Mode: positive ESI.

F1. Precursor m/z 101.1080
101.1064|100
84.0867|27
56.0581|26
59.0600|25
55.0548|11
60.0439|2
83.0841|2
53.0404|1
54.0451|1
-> The ion is C5H13N2+. Possibly formed in the source. RT 0.1 min.

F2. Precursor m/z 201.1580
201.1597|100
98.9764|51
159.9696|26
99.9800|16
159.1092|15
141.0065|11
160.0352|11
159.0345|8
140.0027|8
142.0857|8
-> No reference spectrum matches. Formula: undetermined. RT 0.1 min.

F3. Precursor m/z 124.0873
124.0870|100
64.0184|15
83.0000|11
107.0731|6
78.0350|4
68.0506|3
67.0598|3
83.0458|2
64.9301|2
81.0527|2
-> Best ion formula, uncertain: C6H10N3+. RT 0.3 min.

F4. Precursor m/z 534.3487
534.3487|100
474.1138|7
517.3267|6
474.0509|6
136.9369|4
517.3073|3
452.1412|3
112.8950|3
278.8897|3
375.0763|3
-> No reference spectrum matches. Formula: undetermined. RT 0.4 min.

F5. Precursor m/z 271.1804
182.0966|100 "C13H12N+ from *C(C)(c1ccccc1)c1ccccn1"
167.0734|79 "C12H9N+•"
271.1816|55 "C17H23N2O+ precursor"
254.1472|3
90.0930|3
166.0640|2
254.1832|2
139.0578|1
253.1815|1
226.1325|1
-> [M+H]+ of C17H22N2O, probably Doxylamine, CN(C)CCOC(C)(c1ccccc1)c1ccccn1. Class: Benzene and substituted derivatives. RT 0.5 min.
Candidates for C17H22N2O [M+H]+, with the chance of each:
85% Doxylamine, CN(C)CCOC(C)(c1ccccc1)c1ccccn1
15% none of these

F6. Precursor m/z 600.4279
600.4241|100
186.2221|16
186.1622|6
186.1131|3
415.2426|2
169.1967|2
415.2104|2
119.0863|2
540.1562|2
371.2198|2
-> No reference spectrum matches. Candidate ion formulas, none certain: C36H58NO6+ (score 0.43, explains 47%). By mass alone: 119.0863 C9H11+. RT 0.6 min.

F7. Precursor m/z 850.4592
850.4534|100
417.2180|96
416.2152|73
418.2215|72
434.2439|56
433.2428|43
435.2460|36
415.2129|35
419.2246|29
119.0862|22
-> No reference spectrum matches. Formula: undetermined. By mass alone: 119.0862 C9H11+. RT 0.6 min.

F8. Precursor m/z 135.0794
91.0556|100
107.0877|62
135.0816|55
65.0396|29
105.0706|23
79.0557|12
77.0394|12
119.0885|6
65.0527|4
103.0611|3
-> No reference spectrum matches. Formula: undetermined. By mass alone: 105.0706 C8H9+, 77.0394 C6H5+. RT 0.8 min.

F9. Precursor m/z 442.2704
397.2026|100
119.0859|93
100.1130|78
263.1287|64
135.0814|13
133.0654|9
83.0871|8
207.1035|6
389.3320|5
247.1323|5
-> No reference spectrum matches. Candidate ion formulas, none certain: C25H36N3O4+ (score 0.40, explains 74%). By mass alone: 135.0814 C9H11O+, 119.0859 C9H11+, 100.1130 C6H14N+. RT 0.9 min.

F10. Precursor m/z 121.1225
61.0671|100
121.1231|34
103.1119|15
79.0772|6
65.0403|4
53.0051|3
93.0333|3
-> Best ion formula, uncertain: C6H17O2+. Much of the strong signal is not assigned to this ion. RT 1.1 min.

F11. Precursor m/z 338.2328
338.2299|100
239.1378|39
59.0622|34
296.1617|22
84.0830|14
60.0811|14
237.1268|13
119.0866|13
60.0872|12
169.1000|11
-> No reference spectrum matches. Formula: undetermined. By mass alone: 119.0866 C9H11+, 60.0811 C3H10N+. RT 1.1 min.

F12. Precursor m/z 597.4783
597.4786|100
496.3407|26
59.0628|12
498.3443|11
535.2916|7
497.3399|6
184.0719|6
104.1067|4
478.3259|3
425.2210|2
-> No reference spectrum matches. Formula: undetermined. By mass alone: 104.1067 C5H14NO+. RT 1.5 min.

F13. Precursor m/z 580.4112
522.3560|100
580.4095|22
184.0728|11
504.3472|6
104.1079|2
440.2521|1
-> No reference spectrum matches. Candidate ion formulas, none certain: C35H54N3O4+ (score 0.16, explains 94%). RT 1.8 min.

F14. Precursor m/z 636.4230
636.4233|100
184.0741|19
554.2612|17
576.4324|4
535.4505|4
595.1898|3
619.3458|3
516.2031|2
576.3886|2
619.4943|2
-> Best ion formula, uncertain: C32H63NO9P+. RT 2.2 min.

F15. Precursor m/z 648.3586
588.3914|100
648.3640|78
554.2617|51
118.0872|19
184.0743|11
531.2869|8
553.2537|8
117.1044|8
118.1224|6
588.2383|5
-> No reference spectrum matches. Formula: undetermined. By mass alone: 118.1224 C6H16NO+, 118.0872 C5H12NO2+. RT 2.2 min.

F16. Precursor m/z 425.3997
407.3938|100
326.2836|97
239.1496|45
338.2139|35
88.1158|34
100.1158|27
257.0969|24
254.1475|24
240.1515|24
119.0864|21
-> Best ion formula, uncertain: C27H53O3+. Another ion of the same compound would help confirm this. RT 2.9 min.

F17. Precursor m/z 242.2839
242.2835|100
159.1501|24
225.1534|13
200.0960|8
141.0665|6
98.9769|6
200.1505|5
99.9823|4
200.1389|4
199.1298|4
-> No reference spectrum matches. Formula: undetermined. RT 3.3 min.

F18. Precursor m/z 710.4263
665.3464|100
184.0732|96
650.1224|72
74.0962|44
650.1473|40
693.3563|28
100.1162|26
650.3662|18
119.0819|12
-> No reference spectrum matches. Formula: undetermined. By mass alone: 119.0819 C4H11N2O2+, 74.0962 C4H12N+. RT 3.4 min.

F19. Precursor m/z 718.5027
718.5020|100 "C38H73NO9P+ precursor"
184.0729|16 "C5H15NO4P+"
673.3481|4
658.3036|3
658.3178|3
677.2782|1
658.4348|1
185.0768|1
701.2854|1
701.3085|1
-> Likely formula C38H74NO10P ([M+H-H2O]+, ion C38H73NO9P+). RT 3.6 min.

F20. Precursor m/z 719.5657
719.5695|100 "C39H80N2O7P+ precursor"
184.0735|40 "C5H15NO4P+"
701.5598|5 "C39H78N2O6P+ (loss of H2O)"
99.0923|1
463.3313|1
125.0008|1
-> Likely formula C39H79N2O7P ([M+H]+, ion C39H80N2O7P+). RT 4.7 min.

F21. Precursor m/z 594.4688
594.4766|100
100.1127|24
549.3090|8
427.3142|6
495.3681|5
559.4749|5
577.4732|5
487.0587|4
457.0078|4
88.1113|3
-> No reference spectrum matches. Formula: undetermined. By mass alone: 100.1127 C6H14N+. RT 4.9 min.

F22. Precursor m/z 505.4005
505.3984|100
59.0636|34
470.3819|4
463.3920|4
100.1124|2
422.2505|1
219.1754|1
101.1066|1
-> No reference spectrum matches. Formula: undetermined. Precursor loses C2H2O to 463.3920. By mass alone: 100.1124 C6H14N+. RT 5.5 min.

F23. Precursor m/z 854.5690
854.5670|100 "C48H82NNaO8P+ precursor"
795.4958|10 "C45H73NaO8P+ (loss of C3H9N)"
671.5030|10
184.0724|3 "C9H12O4+•"
796.5883|3
577.5229|2
357.0666|1
819.2151|1
828.5544|1
836.6315|1
-> Likely formula C48H82NO8P ([M+Na]+, ion C48H82NNaO8P+). RT 6.0 min.

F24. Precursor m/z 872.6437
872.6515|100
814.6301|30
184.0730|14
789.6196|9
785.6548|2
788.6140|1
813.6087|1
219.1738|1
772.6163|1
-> Best ion formula, uncertain: C50H90NNaO7P+. What was isolated is the M+2 isotope of that ion. RT 7.3 min.

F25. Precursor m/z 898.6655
898.6676|100 "C52H94NNaO7P+ precursor"
839.5941|19 "C49H85NaO7P+ (loss of C3H9N)"
781.6752|11
799.6835|6
619.6183|4
715.6010|4
780.6667|1
618.6205|1
601.6088|1
264.2682|1 "C18H34N+"
-> Likely formula C52H94NO7P ([M+Na]+, ion C52H94NNaO7P+). This scan alone may not settle the call. RT 8.1 min.

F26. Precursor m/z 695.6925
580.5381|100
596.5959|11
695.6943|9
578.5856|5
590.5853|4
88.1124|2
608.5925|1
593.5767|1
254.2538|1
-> Reads as inorganic or metal-containing ion. RT 8.1 min.

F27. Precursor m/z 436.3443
436.3459|100 "C26H46NO4+ precursor"
391.2836|58 "C24H39O4+ (loss of C2H7N)"
149.0235|46 "C8H5O3+"
167.0310|10
353.2181|7
261.1447|7
279.1512|5
279.1684|4
88.1140|4
71.0909|3
-> Likely formula C26H42O4 ([M+NH4]+, ion C26H46NO4+). Class: Benzene and substituted derivatives. This scan alone may not settle the call. RT 8.5 min.

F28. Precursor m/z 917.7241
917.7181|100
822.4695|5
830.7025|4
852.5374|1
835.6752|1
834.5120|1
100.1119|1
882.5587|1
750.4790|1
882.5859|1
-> The ion is C57H98NaO7+. Another ion of the same compound would help confirm this. RT 8.8 min.

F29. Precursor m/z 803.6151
803.6180|100 "C50H84NaO6+ precursor"
413.2660|12 "C24H38NaO4+"
743.4517|4
59.0635|3
184.0720|3
785.7418|3
597.4843|2 "C37H66NaO4+"
743.6287|1
785.6639|1
786.6401|1
-> Best ion formula, uncertain: C50H84NaO6+. RT 9.3 min.

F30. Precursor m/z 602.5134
602.5186|100 "C38H68NO4+ precursor"
88.1132|36 "C5H14N+"
340.3633|4
88.0781|4
525.2286|2
537.2586|2
149.1318|1
121.1074|1
-> Best ion formula, uncertain: C38H68NO4+. This scan alone may not settle the call. RT 9.6 min.
Candidates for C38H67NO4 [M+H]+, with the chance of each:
14% CCCCCNC(=O)CCCCCCCCCCCCCOC1CC2(C)C(O)CCC2C2CCC3CC(=O)CCC3(C)C12
86% none of these

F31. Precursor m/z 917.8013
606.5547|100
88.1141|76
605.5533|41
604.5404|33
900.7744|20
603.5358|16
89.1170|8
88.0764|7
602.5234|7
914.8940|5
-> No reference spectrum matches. Formula: undetermined. Precursor loses NH3 to 900.7744. By mass alone: 88.0764 C4H10NO+. RT 10.1 min.

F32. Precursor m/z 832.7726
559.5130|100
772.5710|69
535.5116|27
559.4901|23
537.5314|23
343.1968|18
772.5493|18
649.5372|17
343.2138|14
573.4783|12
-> The ion is C53H102NO5+. This scan alone may not settle the call. RT 10.5 min.

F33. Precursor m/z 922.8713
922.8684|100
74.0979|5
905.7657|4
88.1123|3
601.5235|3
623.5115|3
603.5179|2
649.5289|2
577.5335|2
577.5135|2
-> Best ion formula, uncertain: C58H114NO6+. What was isolated is the M+2 isotope of that ion. RT 10.8 min.

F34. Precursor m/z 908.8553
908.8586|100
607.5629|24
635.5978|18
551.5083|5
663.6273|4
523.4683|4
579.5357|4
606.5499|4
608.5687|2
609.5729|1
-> Best ion formula, uncertain: C57H112NO6+. What was isolated is the M+2 isotope of that ion. RT 11.2 min.

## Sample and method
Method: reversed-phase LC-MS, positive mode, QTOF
Run type: pooled QC
Project: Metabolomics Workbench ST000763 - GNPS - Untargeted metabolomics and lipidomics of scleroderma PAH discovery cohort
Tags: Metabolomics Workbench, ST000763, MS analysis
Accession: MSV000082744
